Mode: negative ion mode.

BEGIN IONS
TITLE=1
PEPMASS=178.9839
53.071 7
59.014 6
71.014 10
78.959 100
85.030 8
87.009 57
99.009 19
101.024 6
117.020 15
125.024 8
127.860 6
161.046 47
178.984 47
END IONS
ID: No confident match or formula. The spectrum may be mixed. Elutes at 395 s. Energy setting: 30.

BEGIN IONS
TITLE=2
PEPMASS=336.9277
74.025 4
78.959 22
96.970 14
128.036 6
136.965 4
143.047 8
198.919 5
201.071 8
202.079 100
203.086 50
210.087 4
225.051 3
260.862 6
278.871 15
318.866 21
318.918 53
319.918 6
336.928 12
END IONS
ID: Mass differences fit H2O to 318.918. By mass alone: 128.036 C5H6NO3-. The spectrum may be mixed. Elutes at 390 s. Energy setting: 30.

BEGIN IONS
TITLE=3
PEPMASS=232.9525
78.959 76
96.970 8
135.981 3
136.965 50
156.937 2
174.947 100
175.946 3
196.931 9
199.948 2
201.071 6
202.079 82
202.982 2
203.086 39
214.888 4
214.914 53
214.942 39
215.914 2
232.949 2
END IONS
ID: Likely inorganic or metal-containing ion. Confidence 0.80. Elutes at 393 s. Energy setting: 30.

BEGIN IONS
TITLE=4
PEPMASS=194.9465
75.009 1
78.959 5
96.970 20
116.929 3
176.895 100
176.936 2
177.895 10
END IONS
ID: Likely inorganic or metal-containing ion. Confidence 0.80. The spectrum may be mixed. Elutes at 376 s. Energy setting: 30.

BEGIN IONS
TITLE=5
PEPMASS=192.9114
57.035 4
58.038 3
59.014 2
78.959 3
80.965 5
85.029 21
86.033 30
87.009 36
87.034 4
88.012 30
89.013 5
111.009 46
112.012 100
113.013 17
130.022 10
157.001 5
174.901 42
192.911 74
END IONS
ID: Mass differences fit H2O to 174.901. Elutes at 390 s. Energy setting: 30.

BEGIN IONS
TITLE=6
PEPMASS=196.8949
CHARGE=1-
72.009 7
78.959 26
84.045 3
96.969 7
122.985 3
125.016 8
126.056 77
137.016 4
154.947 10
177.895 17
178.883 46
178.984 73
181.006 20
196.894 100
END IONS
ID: Likely inorganic or metal-containing ion. Confidence 0.80. The spectrum may be mixed. Elutes at 374 s. Energy setting: 30.

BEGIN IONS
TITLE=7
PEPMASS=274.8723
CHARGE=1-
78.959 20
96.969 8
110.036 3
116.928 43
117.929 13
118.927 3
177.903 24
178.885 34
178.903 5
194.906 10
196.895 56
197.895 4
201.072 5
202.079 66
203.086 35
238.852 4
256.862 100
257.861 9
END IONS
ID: Likely inorganic or metal-containing ion. Confidence 0.80. Elutes at 385 s. Energy setting: 30.

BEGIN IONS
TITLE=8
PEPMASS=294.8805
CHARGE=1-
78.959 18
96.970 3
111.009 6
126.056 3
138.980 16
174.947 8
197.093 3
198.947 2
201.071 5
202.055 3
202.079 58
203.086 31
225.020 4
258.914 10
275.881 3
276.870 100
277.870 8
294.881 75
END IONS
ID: Mass differences fit H2O to 276.870. Elutes at 396 s. Energy setting: 30.

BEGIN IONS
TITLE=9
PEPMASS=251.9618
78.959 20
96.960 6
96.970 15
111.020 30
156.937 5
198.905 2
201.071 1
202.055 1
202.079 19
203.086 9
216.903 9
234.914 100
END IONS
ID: Likely multiply charged ion. This ion alone may not settle the call. Confidence 0.90. Elutes at 378 s. Energy setting: 30.

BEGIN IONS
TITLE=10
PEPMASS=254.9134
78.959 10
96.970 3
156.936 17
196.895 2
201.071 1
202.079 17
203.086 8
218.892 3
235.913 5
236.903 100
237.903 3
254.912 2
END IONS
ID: Likely inorganic or metal-containing ion. Confidence 0.80. Elutes at 383 s. Energy setting: 30.

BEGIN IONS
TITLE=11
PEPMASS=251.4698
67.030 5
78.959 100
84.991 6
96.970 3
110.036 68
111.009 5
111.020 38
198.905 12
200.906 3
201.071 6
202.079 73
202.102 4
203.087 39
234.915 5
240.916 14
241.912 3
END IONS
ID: Likely multiply charged ion. This ion alone may not settle the call. Confidence 0.90. Elutes at 382 s. Energy setting: 30.

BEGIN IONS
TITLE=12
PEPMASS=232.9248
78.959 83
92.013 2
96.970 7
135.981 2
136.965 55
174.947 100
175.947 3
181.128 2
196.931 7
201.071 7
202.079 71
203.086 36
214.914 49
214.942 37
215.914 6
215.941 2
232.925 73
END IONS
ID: Likely inorganic or metal-containing ion. Confidence 0.80. The spectrum may be mixed. Elutes at 392 s. Energy setting: 30.

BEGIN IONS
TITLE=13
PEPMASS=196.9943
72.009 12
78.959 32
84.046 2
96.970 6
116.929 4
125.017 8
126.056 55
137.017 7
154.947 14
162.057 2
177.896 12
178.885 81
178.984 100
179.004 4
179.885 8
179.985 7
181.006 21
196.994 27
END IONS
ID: Mass differences fit H2O to 178.984. The spectrum may be mixed. Elutes at 386 s. Energy setting: 30.

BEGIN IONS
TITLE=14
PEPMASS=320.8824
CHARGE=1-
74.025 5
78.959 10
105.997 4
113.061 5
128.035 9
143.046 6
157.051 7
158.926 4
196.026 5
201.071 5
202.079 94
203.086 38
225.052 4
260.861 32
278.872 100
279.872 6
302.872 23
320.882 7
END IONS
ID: Mass differences fit H2O to 302.872, C2H2O to 278.872, C2H4O2 to 260.861. Elutes at 380 s. Energy setting: 30.

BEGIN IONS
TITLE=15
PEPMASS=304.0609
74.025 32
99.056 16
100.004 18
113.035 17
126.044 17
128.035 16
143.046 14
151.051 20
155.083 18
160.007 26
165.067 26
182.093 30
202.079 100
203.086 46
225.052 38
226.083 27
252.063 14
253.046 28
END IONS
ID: C10H14N3O6S-; most likely C10H15N3O6S as [M-H]-. No structure assigned. A better scan would help confirm this. Confidence 0.72. Elutes at 396 s. Energy setting: 30.
Annotated peaks: 74.025 = C2H4NO2-; 99.056 = C4H7N2O-; 100.004 = C3H2NO3-; 113.035 = C4H5N2O2-; 126.044 = C5H6N2O2-•; 128.035 = C5H6NO3-; 143.046 = C5H7N2O3-; 151.051 = C7H7N2O2-; 155.083 = C7H11N2O2-; 160.007 = C5H6NO3S-; 165.067 = C8H9N2O2-; 182.093 = C8H12N3O2-; 225.052 = C9H9N2O5-; 226.083 = C9H12N3O4-; 252.063 = C10H10N3O5-; 253.046 = C10H9N2O6-

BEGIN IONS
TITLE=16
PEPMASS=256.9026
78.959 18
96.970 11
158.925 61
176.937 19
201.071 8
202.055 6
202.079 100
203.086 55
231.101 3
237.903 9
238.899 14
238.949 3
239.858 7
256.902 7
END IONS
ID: Mass differences fit HPO3 to 176.937, H3PO4 to 158.925. Elutes at 374 s. Energy setting: 30.

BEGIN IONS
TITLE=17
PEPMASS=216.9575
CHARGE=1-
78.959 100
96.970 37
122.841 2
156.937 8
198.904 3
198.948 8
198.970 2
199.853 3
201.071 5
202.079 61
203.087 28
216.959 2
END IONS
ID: Likely inorganic or metal-containing ion. Confidence 0.80. Elutes at 389 s. Energy setting: 30.

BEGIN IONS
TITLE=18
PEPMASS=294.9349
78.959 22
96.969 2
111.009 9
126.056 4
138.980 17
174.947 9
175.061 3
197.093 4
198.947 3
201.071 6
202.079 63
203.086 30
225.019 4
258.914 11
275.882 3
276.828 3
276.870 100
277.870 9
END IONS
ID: Unknown. The spectrum may be mixed. Elutes at 395 s. Energy setting: 30.

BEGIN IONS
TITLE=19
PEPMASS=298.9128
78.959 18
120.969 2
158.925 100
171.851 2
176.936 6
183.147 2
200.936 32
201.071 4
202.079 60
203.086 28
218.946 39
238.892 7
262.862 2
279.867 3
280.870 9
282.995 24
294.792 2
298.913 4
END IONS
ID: Mass differences fit HPO3 to 218.946, H3PO4 to 200.936. Elutes at 379 s. Energy setting: 30.

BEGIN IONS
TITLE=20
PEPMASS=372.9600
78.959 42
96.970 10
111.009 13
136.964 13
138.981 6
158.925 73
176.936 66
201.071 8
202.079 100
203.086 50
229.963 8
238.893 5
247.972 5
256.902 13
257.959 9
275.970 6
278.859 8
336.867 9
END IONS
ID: Likely inorganic or metal-containing ion. Confidence 0.65. Elutes at 376 s. Energy setting: 30.

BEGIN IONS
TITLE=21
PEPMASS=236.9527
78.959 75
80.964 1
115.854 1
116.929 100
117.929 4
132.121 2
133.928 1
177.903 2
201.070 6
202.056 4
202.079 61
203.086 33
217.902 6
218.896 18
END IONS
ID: Likely inorganic or metal-containing ion. Confidence 0.80. The spectrum may be mixed. Elutes at 394 s. Energy setting: 30.

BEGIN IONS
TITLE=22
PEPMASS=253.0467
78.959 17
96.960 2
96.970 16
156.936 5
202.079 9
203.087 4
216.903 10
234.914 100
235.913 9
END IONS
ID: Likely inorganic or metal-containing ion. Confidence 0.80. The spectrum may be mixed. Elutes at 391 s. Energy setting: 30.

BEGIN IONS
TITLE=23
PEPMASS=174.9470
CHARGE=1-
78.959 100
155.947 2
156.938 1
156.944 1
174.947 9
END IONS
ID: Likely inorganic or metal-containing ion. Confidence 0.80. Elutes at 390 s. Energy setting: 30.

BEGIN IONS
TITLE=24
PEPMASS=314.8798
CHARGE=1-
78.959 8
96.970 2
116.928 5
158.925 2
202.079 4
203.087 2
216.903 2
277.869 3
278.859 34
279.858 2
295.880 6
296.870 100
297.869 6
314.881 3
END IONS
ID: Likely inorganic or metal-containing ion. Confidence 0.80. Elutes at 379 s. Energy setting: 30.

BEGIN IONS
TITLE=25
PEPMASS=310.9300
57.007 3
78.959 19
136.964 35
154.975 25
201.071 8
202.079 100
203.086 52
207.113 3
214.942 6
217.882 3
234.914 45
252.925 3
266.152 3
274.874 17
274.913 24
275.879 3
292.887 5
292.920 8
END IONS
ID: Likely inorganic or metal-containing ion. Confidence 0.80. Elutes at 394 s. Energy setting: 30.

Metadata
Instrument: Thermo Orbitrap Exploris 120
Sample metadata: run type: pooled QC; material: Tumor cells; chromatography: HILIC; ACQUITY UPLC BEH Amide (150 x 2.1 mm, 1.7 μm)
Data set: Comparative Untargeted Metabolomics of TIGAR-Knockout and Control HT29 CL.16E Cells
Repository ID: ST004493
